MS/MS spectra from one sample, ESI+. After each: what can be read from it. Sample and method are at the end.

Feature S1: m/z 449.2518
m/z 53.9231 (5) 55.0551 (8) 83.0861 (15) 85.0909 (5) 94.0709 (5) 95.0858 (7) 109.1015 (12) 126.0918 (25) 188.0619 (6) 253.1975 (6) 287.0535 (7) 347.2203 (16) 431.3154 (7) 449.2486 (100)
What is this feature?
Fragments with one fitting formula: 126.0918 C7H12NO+, 109.1015 C8H13+, 95.0858 C7H11+, 83.0861 C6H11+. Formula: undetermined. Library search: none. Eluted at 4.0 min.

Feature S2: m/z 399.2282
m/z 55.0550 (1) 83.0862 (2) 107.0496 (31)[C7H7O+] 108.0813 (16)[C7H10N+] 126.0918 (4) 150.0916 (14)[C9H12NO+] 166.0865 (1) 168.1022 (100)[C9H14NO2+] 214.1234 (1) 233.1653 (1) 274.1440 (13)[C16H20NO3+ (C7H11NO lost)] 275.1758 (14)[C16H23N2O2+ (C7H8O2 lost)] 293.1863 (41)[C16H25N2O3+ (C7H6O lost)] 399.2288 (4)[C23H31N2O4+ precursor]
Which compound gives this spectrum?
Ion C23H31N2O4+, likely [M+H]+ of C23H30N2O4; structure open. Confidence 0.85. Eluted at 3.8 min.

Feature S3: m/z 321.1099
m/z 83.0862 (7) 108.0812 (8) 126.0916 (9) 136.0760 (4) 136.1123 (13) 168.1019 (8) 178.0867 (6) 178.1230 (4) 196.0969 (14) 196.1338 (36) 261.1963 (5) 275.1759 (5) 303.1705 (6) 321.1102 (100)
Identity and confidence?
The ion is C18H18NaO4+. This ion alone may not settle the call. Eluted at 3.7 min.

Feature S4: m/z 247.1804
m/z 55.0550 (7)[C4H7+ (C11H16N2O lost)] 62.9081 (4) 83.0861 (12)[C6H11+ (C9H12N2O lost)] 91.0551 (5)[C7H7+ (C8H16N2O lost)] 93.0705 (5)[C7H9+ (C8H14N2O lost)] 107.0865 (4) 121.0889 (4) 121.1012 (5)[C9H13+ (C6H10N2O lost)] 122.0968 (100)[C8H12N+ (C7H11NO lost)] 124.0872 (38) 126.0917 (14)[C7H12NO+ (C8H11N lost)] 133.1014 (5)[C10H13+ (C5H10N2O lost)] 187.1487 (5)[C14H19+ (CH4N2O lost)] 247.1821 (40)[C15H23N2O+ precursor]
What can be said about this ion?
Tentative composition C15H23N2O+. Confidence 0.74. Eluted at 3.6 min.

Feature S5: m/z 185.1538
m/z 55.0551 (22)[C4H7+ (C7H14O2 lost)] 57.0707 (29)[C4H9+ (C7H12O2 lost)] 69.0707 (72)[C5H9+ (C6H12O2 lost)] 81.0706 (34)[C6H9+ (C5H12O2 lost)] 83.0862 (82)[C6H11+ (C5H10O2 lost)] 93.0706 (52)[C7H9+ (C4H12O2 lost)] 95.0862 (22)[C7H11+ (C4H10O2 lost)] 97.0655 (23)[C6H9O+ (C5H12O lost)] 107.0858 (41)[C8H11+ (C3H10O2 lost)] 109.1018 (25)[C8H13+ (C3H8O2 lost)] 121.1014 (27)[C9H13+ (C2H8O2 lost)] 149.1328 (100)[C11H17+ (2 H2O lost)] 167.1434 (57)[C11H19O+ (H2O lost)] 185.1542 (24)[C11H21O2+ precursor]
Annotation?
[M+H]+ of C11H20O2; probably delta-Undecalactone, CCCCCCC1CCCC(=O)O1 or a near isomer. Confidence 0.79. Eluted at 3.9 min.
Chance of each structure: delta-Undecalactone, CCCCCCC1CCCC(=O)O1 as [M+H]+, p=16%; 11-hydroxyundecanoic acid, O=C(O)CCCCCCCCCCO as [M+H-H2O]+, p=6%; CCCCCCC1(C)CCC(=O)O1 as [M+H]+, p=4%; not listed, p=74%

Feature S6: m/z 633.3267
m/z 82.9990 (1) 83.0859 (2) 111.8476 (2) 126.0918 (2) 148.0742 (5)[C7H11NNaO+] 164.0706 (2) 234.0635 (1) 255.1478 (4) 297.1575 (10) 299.1397 (2) 315.1682 (100) 341.1474 (5) 509.1305 (2) 633.3296 (13)[C33H46N4NaO7+ precursor]
Best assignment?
Ion C33H46N4NaO7+, likely [M+Na]+ of C33H46N4O7; structure open. Class: Tetrapyrroles and derivatives. This ion alone may not settle the call. Confidence 0.78. Eluted at 3.9 min.

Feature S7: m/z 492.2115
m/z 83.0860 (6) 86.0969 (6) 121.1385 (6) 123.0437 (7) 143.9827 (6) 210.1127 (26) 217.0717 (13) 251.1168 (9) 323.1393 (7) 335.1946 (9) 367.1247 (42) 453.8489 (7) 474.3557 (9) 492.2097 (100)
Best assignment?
Tentative composition C25H29F3N3O4+. This scan alone may not settle the call. Eluted at 3.5 min.

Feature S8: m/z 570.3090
m/z 91.9248 (5) 180.1021 (100)[C10H14NO2+] 181.1053 (29) 248.0728 (5) 255.2109 (14)[C19H27+] 273.2226 (11)[C19H29O+] 383.2951 (7)[C26H39O2+ (C3H9NO6S lost)] 412.3215 (9)[C27H42NO2+ (C2H6O6S lost)] 430.3345 (43) 490.3484 (30)
Best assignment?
Ion C29H48NO8S+, likely [M+H]+ of C29H47NO8S; structure open. Class: Steroids and steroid derivatives. This scan alone may not settle the call. Confidence 0.78. Eluted at 4.1 min.

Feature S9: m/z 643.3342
m/z 83.0862 (13)[C6H11+] 86.0971 (13)[C5H12N+] 120.0812 (8)[C8H10N+] 126.0916 (12)[C7H12NO+] 166.0862 (9)[C9H12NO2+] 180.1024 (26)[C10H14NO2+] 208.0979 (8)[C11H14NO3+] 303.1703 (100)[C17H23N2O3+] 347.1600 (9)[C18H23N2O5+] 375.1572 (9)[C19H23N2O6+] 431.1802 (9)[C17H27N4O9+] 482.2316 (12) 500.2405 (16)[C26H34N3O7+ (C7H13NO2 lost)] 518.2488 (17)
Best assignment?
Ion C33H47N4O9+, likely [M+H]+ of C33H46N4O9; structure open. Confidence 0.75. Eluted at 3.5 min.

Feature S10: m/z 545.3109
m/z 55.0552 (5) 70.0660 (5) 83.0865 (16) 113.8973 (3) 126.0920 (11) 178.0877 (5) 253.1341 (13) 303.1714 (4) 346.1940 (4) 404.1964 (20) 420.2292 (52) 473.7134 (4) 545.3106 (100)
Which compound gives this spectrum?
Fragments with one fitting formula: 126.0920 C7H12NO+, 70.0660 C4H8N+. Formula: undetermined. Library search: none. Eluted at 3.9 min.

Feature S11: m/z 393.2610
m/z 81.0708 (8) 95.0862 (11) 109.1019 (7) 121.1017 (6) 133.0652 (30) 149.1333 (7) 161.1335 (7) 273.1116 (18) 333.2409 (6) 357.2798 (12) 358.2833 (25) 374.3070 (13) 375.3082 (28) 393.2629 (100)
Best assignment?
Mass differences fit C2H4O2 to 333.2409. Fragments with one fitting formula: 161.1335 C12H17+, 149.1333 C11H17+, 121.1017 C9H13+, 109.1019 C8H13+, 95.0862 C7H11+, 81.0708 C6H9+. Formula: undetermined. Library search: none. Eluted at 3.9 min.

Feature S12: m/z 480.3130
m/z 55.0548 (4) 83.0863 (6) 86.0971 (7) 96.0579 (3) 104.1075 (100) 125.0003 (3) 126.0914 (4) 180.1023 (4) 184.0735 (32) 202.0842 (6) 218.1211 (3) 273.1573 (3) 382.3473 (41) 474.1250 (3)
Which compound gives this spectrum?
Fragments with one fitting formula: 104.1075 C5H14NO+, 86.0971 C5H12N+, 83.0863 C6H11+. Commonly read as 104.1075 (choline), though other structures fit. Formula candidates: C27H46NO4S+ (score 0.13, explains 77%). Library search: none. Eluted at 3.7 min.

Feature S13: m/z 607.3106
m/z 124.0760 (11)[C7H10NO+] 126.0915 (2) 164.0706 (5)[C9H10NO2+] 166.0866 (2) 180.1021 (100)[C10H14NO2+] 182.0812 (5)[C9H12NO3+] 287.1389 (4)[C16H19N2O3+] 301.1550 (18)[C17H21N2O3+] 303.1703 (38)[C17H23N2O3+] 315.1353 (6)[C17H19N2O4+] 317.1499 (27)[C17H21N2O4+] 357.1811 (6)[C20H25N2O4+] 358.1903 (9) 482.2292 (5)[C26H32N3O6+ (C7H11NO lost)]
What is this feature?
Ion C33H43N4O7+, likely [M+H]+ of C33H42N4O7; structure open. Class: Tetrapyrroles and derivatives. Confidence 0.87. Eluted at 3.6 min.

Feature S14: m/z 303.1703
m/z 81.0706 (2) 124.0759 (8)[C7H10NO+ (C10H13NO2 lost)] 148.0759 (3)[C9H10NO+ (C8H13NO2 lost)] 166.0867 (10)[C9H12NO2+ (C8H11NO lost)] 180.1022 (21)[C10H14NO2+ (C7H9NO lost)] 226.1236 (3) 228.1269 (2) 230.1420 (3) 231.0654 (2) 243.1116 (2) 243.1495 (65)[C15H19N2O+ (C2H4O2 lost)] 257.1277 (2) 285.1589 (5) 303.1704 (100)[C17H23N2O3+ precursor]
Best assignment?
Tentatively CCC1=C(C)C(=O)NC1=Cc1[nH]c(C)c(CCC(=O)O)c1C or a related isomer (C17H22N2O3, [M+H]+). Class: Tetrapyrroles and derivatives. Confidence 0.51. Eluted at 3.9 min.
Chance of each structure for C17H22N2O3 [M+H]+: CCC1=C(C)C(=O)NC1=Cc1[nH]c(C)c(CCC(=O)O)c1C, p=29%; CCC1=C(CC)C(=Cc2[nH]cc(CCC(=O)O)c2C)NC1=O, p=5%; CCC1=C(C)C(=O)NC1=Cc1cc(C)c(CCCC(=O)O)[nH]1, p=4%; not listed, p=62%

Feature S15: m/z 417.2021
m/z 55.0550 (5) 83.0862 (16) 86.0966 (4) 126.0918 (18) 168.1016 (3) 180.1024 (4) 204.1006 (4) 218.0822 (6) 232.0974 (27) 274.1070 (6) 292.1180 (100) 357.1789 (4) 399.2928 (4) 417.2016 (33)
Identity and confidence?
Formula candidates: C22H29N2O6+ (score 0.79, explains 82%). If right, neutral C22H28N2O6, [M+H]+. If C22H29N2O6+: assigned ions: 292.1180 C15H18NO5+, 274.1070 C15H16NO4+, 232.0974 C13H14NO3+, 218.0822 C12H12NO3+, 180.1024 C10H14NO2+, 126.0918 C7H12NO+, 83.0862 C6H11+, 55.0550 C4H7+. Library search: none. Eluted at 3.5 min.

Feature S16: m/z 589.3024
m/z 55.0552 (4) 70.0660 (4) 83.0862 (9)[C6H11+] 84.0814 (3) 86.0970 (4) 102.0371 (3) 106.9283 (3) 126.0913 (6)[C7H12NO+] 180.1027 (7)[C10H14NO2+] 297.1236 (86)[C17H17N2O3+] 299.1429 (4) 404.1945 (5) 464.2184 (100)[C26H30N3O5+ (C7H11NO lost)] 589.3010 (22)[C33H41N4O6+ precursor]
Best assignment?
Ion C33H41N4O6+, likely [M+H]+ of C33H40N4O6; structure open. Class: Tetrapyrroles and derivatives. Confidence 0.78. Eluted at 3.8 min.
Chance of each structure for C33H40N4O6 [M+H]+: C=CC1=C(C)C(C=c2[nH]c(=Cc3[nH]c(CC4NC(=O)C(C)C4CC)c(C)c3CCC(=O)O)c(CCC(=O)O)c2C)=NC1=O, p=44%; not listed, p=56%

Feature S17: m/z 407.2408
m/z 55.0551 (3)[C4H7+] 81.0706 (3)[C6H9+] 87.0810 (3)[C5H11O+] 93.0712 (3) 99.1005 (3) 119.0856 (3)[C9H11+] 145.1024 (3)[C11H13+] 232.0361 (3) 279.1565 (19)[C14H24NaO4+ (C7H12O2 lost)] 281.1356 (17)[C13H22NaO5+ (C8H14O lost)] 304.2292 (7) 347.2197 (16)[C19H32NaO4+ (C2H4O2 lost)] 389.2708 (4) 407.2409 (100)[C21H36NaO6+ precursor]
Which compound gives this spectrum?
Tentative composition C21H36NaO6+. Confidence 0.83. Eluted at 4.1 min.

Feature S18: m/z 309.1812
m/z 55.0550 (14)[C4H7+] 81.0704 (6)[C6H9+] 83.0863 (40)[C6H11+] 95.0862 (6)[C7H11+] 107.9102 (3) 126.0916 (100)[C7H12NO+ (C9H13NO3 lost)] 138.0909 (5)[C8H12NO+ (C8H13NO3 lost)] 140.9017 (3) 147.0442 (5)[C9H7O2+ (C7H18N2O2 lost)] 166.0864 (48)[C9H12NO2+ (C7H13NO2 lost)] 184.0973 (5)[C9H14NO3+ (C7H11NO lost)] 192.8359 (3) 291.1707 (59)[C16H23N2O3+ (H2O lost)] 291.2002 (6)
Which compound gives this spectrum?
Tentative composition C16H25N2O4+. The call may need more than this one scan. Confidence 0.74. Eluted at 3.8 min.

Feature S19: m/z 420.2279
m/z 55.0551 (7)[C4H7+] 83.0862 (12)[C6H11+] 126.0917 (13)[C7H12NO+] 130.0656 (11)[C9H8N+] 197.1385 (5) 279.2915 (5) 295.1445 (100)[C18H19N2O2+ (C7H11NO lost)] 352.0834 (4) 402.3358 (7) 420.2327 (16)[C25H30N3O3+ precursor]
Which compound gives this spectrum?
Tentative composition C25H30N3O3+. Confidence 0.71. Eluted at 4.0 min.

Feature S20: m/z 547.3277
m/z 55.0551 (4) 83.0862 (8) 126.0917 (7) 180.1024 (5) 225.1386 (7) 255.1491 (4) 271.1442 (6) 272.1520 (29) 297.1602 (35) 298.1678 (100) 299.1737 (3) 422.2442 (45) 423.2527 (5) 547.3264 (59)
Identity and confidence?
Fragments with one fitting formula: 126.0917 C7H12NO+, 83.0862 C6H11+. Formula candidates: C32H43N4O4+ (score 0.08, explains 91%). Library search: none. Eluted at 3.6 min.

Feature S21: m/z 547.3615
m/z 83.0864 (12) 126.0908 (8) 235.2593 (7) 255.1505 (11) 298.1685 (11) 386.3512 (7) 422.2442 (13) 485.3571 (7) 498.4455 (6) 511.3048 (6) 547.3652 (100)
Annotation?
Tentative composition C30H52NaO7+. This ion alone may not settle the call. Eluted at 3.9 min.

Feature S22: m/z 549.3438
m/z 126.0915 (1) 227.1544 (3) 241.1702 (2) 257.1660 (1) 271.1443 (1) 285.1600 (3) 299.1756 (44)[C18H23N2O2+] 300.1835 (100)[C18H24N2O2+•] 301.1901 (2) 424.2597 (8)[C25H34N3O3+ (C7H11NO lost)] 425.2675 (9) 549.3436 (24)[C32H45N4O4+ precursor]
Annotation?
The ion is C32H45N4O4+. Class: Tetrapyrroles and derivatives. This scan alone may not settle the call. Confidence 0.92. Eluted at 3.7 min.

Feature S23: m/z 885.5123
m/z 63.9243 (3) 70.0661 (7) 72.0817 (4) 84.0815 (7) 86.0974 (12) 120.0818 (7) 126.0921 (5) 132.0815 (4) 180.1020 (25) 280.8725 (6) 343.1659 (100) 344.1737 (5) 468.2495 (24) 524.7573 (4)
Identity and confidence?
Fragments with one fitting formula: 126.0921 C7H12NO+, 84.0815 C5H10N+. Formula: undetermined. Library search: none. Eluted at 3.9 min.

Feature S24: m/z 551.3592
m/z 55.0550 (3) 83.0863 (9)[C6H11+] 122.0968 (6)[C8H12N+] 126.0917 (9)[C7H12NO+] 136.1125 (5)[C9H14N+] 150.0920 (3) 166.0867 (5)[C9H12NO2+] 180.1020 (5)[C10H14NO2+] 300.1825 (10) 301.1912 (100)[C18H25N2O2+] 302.1907 (5)[C22H24N+] 303.1718 (2) 426.2754 (82)[C25H36N3O3+ (C7H11NO lost)] 551.3597 (73)[C32H47N4O4+ precursor]
Annotation?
Tentative composition C32H47N4O4+. Confidence 0.50. Eluted at 3.8 min.

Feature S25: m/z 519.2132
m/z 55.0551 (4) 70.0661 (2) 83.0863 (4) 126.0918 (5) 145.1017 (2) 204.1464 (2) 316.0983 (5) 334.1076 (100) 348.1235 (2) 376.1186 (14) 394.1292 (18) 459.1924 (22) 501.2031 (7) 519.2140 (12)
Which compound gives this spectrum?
Mass differences fit C2H4O2 to 459.1924. Formula candidates: C29H31N2O7+ (score 0.70, explains 82%). If right, neutral C29H30N2O7, [M+H]+. If C29H31N2O7+: peaks explained: 501.2031 C29H29N2O6+, 459.1924 C27H27N2O5+, 394.1292 C22H20NO6+, 376.1186 C22H18NO5+, 334.1076 C20H16NO4+, 316.0983 C20H14NO3+, 126.0918 C7H12NO+. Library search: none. Eluted at 3.9 min.

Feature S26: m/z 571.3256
m/z 86.0967 (10)[C5H12N+] 146.0580 (8)[C7H9NNaO+] 148.0737 (60)[C7H11NNaO+] 202.0849 (15)[C10H13NNaO2+] 277.1675 (16) 315.1684 (18)[C16H24N2NaO3+] 321.1574 (73) 322.1656 (80) 323.1735 (71) 402.2517 (18)[C24H33N3NaO+ (C8H11NO3 lost)] 446.2412 (54)[C25H33N3NaO3+ (C7H11NO lost)] 447.2479 (23) 448.2589 (47) 571.3263 (100)[C32H44N4NaO4+ precursor]
Identity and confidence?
Tentative composition C32H44N4NaO4+. Confidence 0.66. Eluted at 3.7 min.

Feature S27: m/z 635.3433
m/z 72.0816 (4) 95.0978 (4) 148.0733 (13)[C7H11NNaO+] 202.0839 (33)[C10H13NNaO2+] 204.0635 (12)[C9H11NNaO3+] 206.0792 (11)[C9H13NNaO3+] 215.8283 (3) 228.7896 (4) 244.0493 (4)[C13H7N3NaO+] 247.9455 (4) 327.1690 (13)[C17H24N2NaO3+] 331.1627 (100) 451.3725 (4) 557.7795 (5)
Identity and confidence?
Tentative composition C33H48N4NaO7+. This scan alone may not settle the call. Confidence 0.59. Eluted at 3.7 min.

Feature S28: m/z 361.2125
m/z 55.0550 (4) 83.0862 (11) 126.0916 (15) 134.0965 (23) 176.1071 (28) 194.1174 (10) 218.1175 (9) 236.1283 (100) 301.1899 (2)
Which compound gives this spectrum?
Formula candidates: C20H29N2O4+ (score 0.88, explains 96%). If right, neutral C20H28N2O4, [M+H]+. If C20H29N2O4+: assigned ions: 236.1283 C13H18NO3+, 218.1175 C13H16NO2+, 194.1174 C11H16NO2+, 176.1071 C11H14NO+, 134.0965 C9H12N+, 126.0916 C7H12NO+, 83.0862 C6H11+. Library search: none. Eluted at 3.6 min.

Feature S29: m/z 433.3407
m/z 81.0709 (18)[C6H9+] 83.0864 (17)[C6H11+] 95.0862 (24)[C7H11+] 107.0864 (15)[C8H11+] 109.1017 (36)[C8H13+] 119.0865 (14)[C9H11+] 121.1019 (15)[C9H13+] 135.1169 (23)[C10H15+] 147.1173 (15)[C11H15+] 357.2794 (70)[C24H37O2+ (C2H8N2O lost)] 374.3056 (100)[C24H40NO2+ (C2H5NO lost)] 392.3166 (85)[C24H42NO3+ (C2H3N lost)] 397.3110 (16) 415.3224 (37)
Annotation?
Tentative composition C26H45N2O3+. This ion alone may not settle the call. Confidence 0.67. Eluted at 3.9 min.

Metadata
Species: Homo sapiens
Mass spectrometer: Q Exactive
Sample metadata: material: feces; method: C18 reverse phase, ESI positive, Q Exactive; time: visit T1; treatment: anti-inflammatory diet; extract: methanol-water (1:1); clinical group: rheumatoid arthritis
Study: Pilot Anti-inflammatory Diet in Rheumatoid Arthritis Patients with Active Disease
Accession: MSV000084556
